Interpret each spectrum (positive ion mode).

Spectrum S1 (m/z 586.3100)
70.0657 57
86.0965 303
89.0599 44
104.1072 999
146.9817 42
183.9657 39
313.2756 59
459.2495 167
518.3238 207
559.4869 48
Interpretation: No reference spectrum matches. Formula: undetermined. Small ions: 104.1072 C5H14NO+, 86.0965 C5H12N+, 70.0657 C4H8N+. Elutes at 6.7 min.

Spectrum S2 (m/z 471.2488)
67.0547 54 C5H7+
69.0702 46 C5H9+
81.0701 72 C6H9+
95.0856 56 C7H11+
134.9821 432 CH5NaO4P+
209.0188 85 C4H11NaO6P+
337.2733 99
377.2679 89 C21H38NaO4+
453.2374 38 C22H39NaO6P+
471.2492 999 precursor
Interpretation: [M+Na]+ of C22H41O7P; a weak lead is CCCCCC=CCC=CCCCCCCCC(=O)OCC(O)COP(=O)(O)OC or something close to it. Likely class: Glycerophospholipids. Elutes at 6.7 min.
Candidates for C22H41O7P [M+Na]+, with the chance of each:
CCCCCC=CCC=CCCCCCCCC(=O)OCC(O)COP(=O)(O)OC, p=56%
CCCCCC=CCC=CCCCCCCCC(=O)OC(CO)COP(=O)(O)OC (in silico), p=4%
not listed, p=40%

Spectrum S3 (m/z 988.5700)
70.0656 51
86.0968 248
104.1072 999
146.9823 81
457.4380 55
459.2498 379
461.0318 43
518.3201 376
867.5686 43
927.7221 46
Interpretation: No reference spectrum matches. Formula: undetermined. Small ions: 104.1072 C5H14NO+, 86.0968 C5H12N+, 70.0656 C4H8N+. Elutes at 6.7 min.

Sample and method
Organism or sample type: Mus musculus
Mass spectrometer: Q Exactive
Study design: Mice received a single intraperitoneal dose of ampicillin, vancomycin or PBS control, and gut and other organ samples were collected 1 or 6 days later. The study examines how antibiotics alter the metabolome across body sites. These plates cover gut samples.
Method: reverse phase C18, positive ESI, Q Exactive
Material: duodenum
Extract: methanol-water (1:1)
Study: ABX 3D Mouse Plates 1-16
